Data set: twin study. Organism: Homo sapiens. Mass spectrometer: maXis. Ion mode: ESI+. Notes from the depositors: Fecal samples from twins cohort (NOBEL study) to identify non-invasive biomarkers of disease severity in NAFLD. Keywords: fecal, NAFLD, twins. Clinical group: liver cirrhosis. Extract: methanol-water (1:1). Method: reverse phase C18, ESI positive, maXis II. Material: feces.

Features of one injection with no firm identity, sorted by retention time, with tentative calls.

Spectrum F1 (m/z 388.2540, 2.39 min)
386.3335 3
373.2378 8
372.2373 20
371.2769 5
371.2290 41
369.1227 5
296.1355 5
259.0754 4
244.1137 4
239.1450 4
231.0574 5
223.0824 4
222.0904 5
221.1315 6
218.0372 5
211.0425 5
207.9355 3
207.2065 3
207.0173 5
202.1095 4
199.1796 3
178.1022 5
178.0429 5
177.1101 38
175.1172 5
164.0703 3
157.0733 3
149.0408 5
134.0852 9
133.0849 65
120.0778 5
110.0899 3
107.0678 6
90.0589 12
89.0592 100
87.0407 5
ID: Likely Octaethylene glycol, OCCOCCOCCOCCOCCOCCOCCOCCO (C16H34O9, [M+NH4]+).
Peak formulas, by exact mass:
89.0592 = C4H9O2+ (piece *CCOCCO)
133.0849 = C6H13O3+ (piece *CCOCCOCCO)
Chance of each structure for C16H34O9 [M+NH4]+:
0.88 Octaethylene glycol, OCCOCCOCCOCCOCCOCCOCCOCCO
0.12 none of these

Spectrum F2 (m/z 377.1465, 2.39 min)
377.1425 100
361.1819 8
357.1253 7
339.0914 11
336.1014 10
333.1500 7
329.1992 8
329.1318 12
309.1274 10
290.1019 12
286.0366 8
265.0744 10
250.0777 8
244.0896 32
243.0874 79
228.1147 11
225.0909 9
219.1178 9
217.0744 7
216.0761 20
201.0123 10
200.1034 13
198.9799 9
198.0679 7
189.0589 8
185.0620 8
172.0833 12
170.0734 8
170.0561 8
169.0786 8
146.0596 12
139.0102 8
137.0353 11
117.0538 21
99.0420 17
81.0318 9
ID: [M+H]+ of C17H20N4O6; best candidate, uncertain: Riboflavin, Cc1cc2nc3c(=O)[nH]c(=O)nc-3n(CC(O)C(O)C(O)CO)c2cc1C. Class: Pteridines and derivatives.
Peak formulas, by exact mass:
81.0318 = C3H3N3+•
117.0538 = C5H9O3+
146.0596 = C9H8NO+
170.0561 = C6H8N3O3+
201.0123 = C6H5N2O6+
216.0761 = C11H10N3O2+
217.0744 = C15H9N2+
225.0909 = C15H13O2+
228.1147 = C15H16O2+•
243.0874 = C12H11N4O2+
290.1019 = C15H16NO5+
377.1425 = precursor
Chance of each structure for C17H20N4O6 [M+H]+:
0.58 Riboflavin, Cc1cc2nc3c(=O)[nH]c(=O)nc-3n(CC(O)C(O)C(O)CO)c2cc1C
0.05 Cc1ccc2c(nc3c(=O)[nH]c(=O)nc-3n2CC(O)C(O)C(O)CO)c1C
0.37 none of these

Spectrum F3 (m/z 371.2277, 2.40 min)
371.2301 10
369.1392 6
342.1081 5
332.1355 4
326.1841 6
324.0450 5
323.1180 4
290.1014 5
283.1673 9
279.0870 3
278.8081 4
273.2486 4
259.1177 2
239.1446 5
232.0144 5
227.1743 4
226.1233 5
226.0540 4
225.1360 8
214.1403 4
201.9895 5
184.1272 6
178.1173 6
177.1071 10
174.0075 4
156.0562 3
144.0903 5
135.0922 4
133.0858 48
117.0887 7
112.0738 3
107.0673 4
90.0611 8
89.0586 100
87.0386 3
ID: Best ion formula, uncertain: C16H35O9+. This ion alone may not settle the call.
Peak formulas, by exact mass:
89.0586 = C4H9O2+
133.0858 = C6H13O3+
371.2301 = precursor

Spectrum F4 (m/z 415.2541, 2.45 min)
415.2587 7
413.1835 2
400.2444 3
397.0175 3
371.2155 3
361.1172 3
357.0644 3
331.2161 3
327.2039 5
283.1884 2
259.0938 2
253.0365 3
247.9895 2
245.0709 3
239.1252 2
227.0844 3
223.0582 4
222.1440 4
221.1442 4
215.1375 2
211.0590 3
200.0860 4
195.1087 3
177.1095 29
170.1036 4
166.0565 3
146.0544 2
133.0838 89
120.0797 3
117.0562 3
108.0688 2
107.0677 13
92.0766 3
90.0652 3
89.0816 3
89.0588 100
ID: Ion formula C18H39O10+; adduct and structure open. This scan alone may not settle the call. Much of the strong signal is not assigned to this ion.

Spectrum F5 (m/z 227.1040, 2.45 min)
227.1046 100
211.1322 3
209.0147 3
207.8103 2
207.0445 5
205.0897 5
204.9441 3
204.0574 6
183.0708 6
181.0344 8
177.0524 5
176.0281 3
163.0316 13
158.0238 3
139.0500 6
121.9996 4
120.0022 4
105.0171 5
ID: Ion formula C13H16NaO2+; adduct and structure open. This ion alone may not settle the call.

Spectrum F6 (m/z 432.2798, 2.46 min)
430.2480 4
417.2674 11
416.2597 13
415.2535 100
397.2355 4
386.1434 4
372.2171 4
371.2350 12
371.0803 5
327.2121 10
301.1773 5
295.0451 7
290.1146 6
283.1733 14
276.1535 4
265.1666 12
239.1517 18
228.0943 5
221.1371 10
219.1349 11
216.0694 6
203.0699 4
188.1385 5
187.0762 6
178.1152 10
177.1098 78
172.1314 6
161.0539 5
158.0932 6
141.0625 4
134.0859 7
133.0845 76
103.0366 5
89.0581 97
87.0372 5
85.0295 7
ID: Ion formula C18H42NO10+; adduct and structure open. This ion alone may not settle the call. Much of the strong signal is not assigned to this ion.

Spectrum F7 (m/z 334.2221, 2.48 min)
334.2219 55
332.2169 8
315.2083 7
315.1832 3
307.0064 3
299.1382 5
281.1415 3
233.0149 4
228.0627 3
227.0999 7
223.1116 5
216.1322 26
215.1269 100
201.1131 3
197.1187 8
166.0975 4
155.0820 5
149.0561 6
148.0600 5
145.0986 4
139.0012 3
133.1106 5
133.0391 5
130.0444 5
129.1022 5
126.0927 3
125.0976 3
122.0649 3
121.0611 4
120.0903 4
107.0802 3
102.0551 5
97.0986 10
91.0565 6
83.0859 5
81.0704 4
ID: Formula candidates: C16H32NO6+, score 0.10. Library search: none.

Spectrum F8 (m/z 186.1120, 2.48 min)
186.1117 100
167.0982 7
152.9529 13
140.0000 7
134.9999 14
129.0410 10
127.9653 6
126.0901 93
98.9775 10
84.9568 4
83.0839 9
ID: Likely formula C9H15NO3 ([M+H]+, ion C9H16NO3+).
Peak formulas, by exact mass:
126.0901 = C7H12NO+
186.1117 = precursor

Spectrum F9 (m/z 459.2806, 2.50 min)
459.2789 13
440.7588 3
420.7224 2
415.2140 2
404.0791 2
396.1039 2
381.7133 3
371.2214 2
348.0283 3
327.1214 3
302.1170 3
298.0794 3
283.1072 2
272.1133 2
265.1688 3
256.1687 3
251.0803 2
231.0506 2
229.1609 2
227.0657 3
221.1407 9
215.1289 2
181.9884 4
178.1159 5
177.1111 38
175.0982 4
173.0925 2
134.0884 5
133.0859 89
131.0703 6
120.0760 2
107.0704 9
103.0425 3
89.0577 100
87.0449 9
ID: Ion formula C20H43O11+; adduct and structure open. This scan alone may not settle the call.
Peak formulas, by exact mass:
107.0704 = C4H11O3+
131.0703 = C6H11O3+
133.0859 = C6H13O3+
177.1111 = C8H17O4+
459.2789 = precursor

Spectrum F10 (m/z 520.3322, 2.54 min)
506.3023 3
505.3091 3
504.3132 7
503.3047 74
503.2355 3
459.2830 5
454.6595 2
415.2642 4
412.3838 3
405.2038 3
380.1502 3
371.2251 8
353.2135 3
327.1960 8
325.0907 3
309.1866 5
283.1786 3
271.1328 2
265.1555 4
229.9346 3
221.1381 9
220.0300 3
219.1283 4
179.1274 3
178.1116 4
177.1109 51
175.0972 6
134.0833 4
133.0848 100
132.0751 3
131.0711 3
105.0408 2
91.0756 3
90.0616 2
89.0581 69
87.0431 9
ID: Likely undecaethylene glycol, OCCOCCOCCOCCOCCOCCOCCOCCOCCOCCOCCO (C22H46O12, [M+NH4]+).
Peak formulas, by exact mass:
87.0431 = C4H7O2+
133.0848 = C6H13O3+ (piece *CCOCCOCCO)
177.1109 = C8H17O4+ (piece *CCOCCOCCOCCO)
221.1381 = C10H21O5+ (piece *CCOCCOCCOCCOCCO)
371.2251 = C16H35O9+ (piece *OCCOCCOCCOCCOCCOCCOCCOCCO)
503.3047 = C22H47O12+
Chance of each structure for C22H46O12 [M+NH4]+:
0.83 undecaethylene glycol, OCCOCCOCCOCCOCCOCCOCCOCCOCCOCCOCCO
0.17 none of these

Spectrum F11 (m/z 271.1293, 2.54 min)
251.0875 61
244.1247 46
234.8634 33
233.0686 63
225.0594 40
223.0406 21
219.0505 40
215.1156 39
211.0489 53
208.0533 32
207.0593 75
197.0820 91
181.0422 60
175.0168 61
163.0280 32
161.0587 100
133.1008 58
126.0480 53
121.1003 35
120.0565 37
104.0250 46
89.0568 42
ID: By mass alone: 133.1008 C10H13+, 121.1003 C9H13+. No formula scored well. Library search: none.

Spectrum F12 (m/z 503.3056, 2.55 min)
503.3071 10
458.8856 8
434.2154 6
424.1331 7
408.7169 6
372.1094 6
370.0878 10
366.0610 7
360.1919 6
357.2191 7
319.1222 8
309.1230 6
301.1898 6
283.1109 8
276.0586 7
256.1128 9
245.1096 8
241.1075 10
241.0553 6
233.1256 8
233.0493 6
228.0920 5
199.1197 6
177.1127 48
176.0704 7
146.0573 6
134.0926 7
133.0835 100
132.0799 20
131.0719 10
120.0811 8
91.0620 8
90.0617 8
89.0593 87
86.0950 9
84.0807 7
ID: Ion formula C22H47O12+; adduct and structure open.

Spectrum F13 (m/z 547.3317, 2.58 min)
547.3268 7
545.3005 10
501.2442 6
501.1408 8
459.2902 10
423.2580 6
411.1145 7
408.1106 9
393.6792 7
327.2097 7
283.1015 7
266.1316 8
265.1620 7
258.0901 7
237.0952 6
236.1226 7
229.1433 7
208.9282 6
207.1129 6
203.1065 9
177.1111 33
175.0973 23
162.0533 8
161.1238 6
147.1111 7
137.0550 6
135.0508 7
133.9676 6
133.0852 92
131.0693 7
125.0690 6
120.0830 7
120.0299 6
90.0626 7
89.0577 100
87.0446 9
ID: Best ion formula, uncertain: C24H51O13+. This scan alone may not settle the call.

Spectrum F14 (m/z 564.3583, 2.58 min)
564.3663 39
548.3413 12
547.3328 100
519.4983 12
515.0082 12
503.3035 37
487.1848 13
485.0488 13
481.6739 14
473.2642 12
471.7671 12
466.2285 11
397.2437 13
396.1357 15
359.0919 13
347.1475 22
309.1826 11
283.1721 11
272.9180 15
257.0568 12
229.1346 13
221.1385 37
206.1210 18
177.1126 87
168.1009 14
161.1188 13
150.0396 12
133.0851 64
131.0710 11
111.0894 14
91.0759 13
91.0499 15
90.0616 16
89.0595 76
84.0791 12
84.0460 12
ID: Likely dodecaethylene glycol, OCCOCCOCCOCCOCCOCCOCCOCCOCCOCCOCCOCCO (C24H50O13, [M+NH4]+). Class: Organooxygen compounds.
Peak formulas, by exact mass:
89.0595 = C4H9O2+ (piece *CCOCCO)
91.0759 = C4H11O2+ (piece *CCOCCO)
133.0851 = C6H13O3+ (piece *CCOCCOCCO)
150.0396 = C4H8NO5+
161.1188 = C11H15N+•
168.1009 = C9H14NO2+
177.1126 = C8H17O4+ (piece *CCOCCOCCOCCO)
221.1385 = C10H21O5+ (piece *CCOCCOCCOCCOCCO)
309.1826 = C21H25O2+
503.3035 = C22H47O12+ (piece *OCCOCCOCCOCCOCCOCCOCCOCCOCCOCCOCCO)
547.3328 = C24H51O13+
Chance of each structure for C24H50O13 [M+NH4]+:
0.81 dodecaethylene glycol, OCCOCCOCCOCCOCCOCCOCCOCCOCCOCCOCCOCCO
0.06 COC(COCCOCCOCCOCCOCCOCCOCCOCCOCCOCCO)OC
0.13 none of these

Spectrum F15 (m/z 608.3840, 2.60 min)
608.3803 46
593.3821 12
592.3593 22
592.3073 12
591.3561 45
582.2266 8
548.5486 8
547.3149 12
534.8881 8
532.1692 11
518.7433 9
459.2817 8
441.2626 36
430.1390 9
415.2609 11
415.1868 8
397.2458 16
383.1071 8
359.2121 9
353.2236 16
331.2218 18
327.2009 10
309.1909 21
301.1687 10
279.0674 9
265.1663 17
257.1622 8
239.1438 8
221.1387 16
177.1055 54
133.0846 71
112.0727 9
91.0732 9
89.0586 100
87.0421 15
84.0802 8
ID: Likely HO-PEG13-OH, OCCOCCOCCOCCOCCOCCOCCOCCOCCOCCOCCOCCOCCO (C26H54O14, [M+NH4]+).
Peak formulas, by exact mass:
89.0586 = C4H9O2+ (piece *CCOCCO)
133.0846 = C6H13O3+ (piece *CCOCCOCCO)
221.1387 = C10H21O5+ (piece *CCOCCOCCOCCOCCO)
265.1663 = C15H23NO3+•
309.1909 = C14H29O7+ (piece *CCOCCOCCOCCOCCOCCOCCO)
327.2009 = C14H31O8+ (piece *OCCOCCOCCOCCOCCOCCOCCO)
591.3561 = C26H55O14+
608.3803 = precursor
Chance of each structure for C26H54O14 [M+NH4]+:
0.85 HO-PEG13-OH, OCCOCCOCCOCCOCCOCCOCCOCCOCCOCCOCCOCCOCCO
0.15 none of these

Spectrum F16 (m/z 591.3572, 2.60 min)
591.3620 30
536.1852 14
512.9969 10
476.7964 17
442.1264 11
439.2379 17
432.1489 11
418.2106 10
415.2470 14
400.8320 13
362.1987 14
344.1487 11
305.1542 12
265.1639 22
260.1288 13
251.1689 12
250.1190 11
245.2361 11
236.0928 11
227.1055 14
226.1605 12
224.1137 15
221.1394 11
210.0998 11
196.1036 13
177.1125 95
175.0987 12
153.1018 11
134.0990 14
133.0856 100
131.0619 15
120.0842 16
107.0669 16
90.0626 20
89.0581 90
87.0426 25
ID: Likely HO-PEG13-OH, OCCOCCOCCOCCOCCOCCOCCOCCOCCOCCOCCOCCOCCO (C26H54O14, [M+H]+). Much of the strong signal is not assigned to this ion.
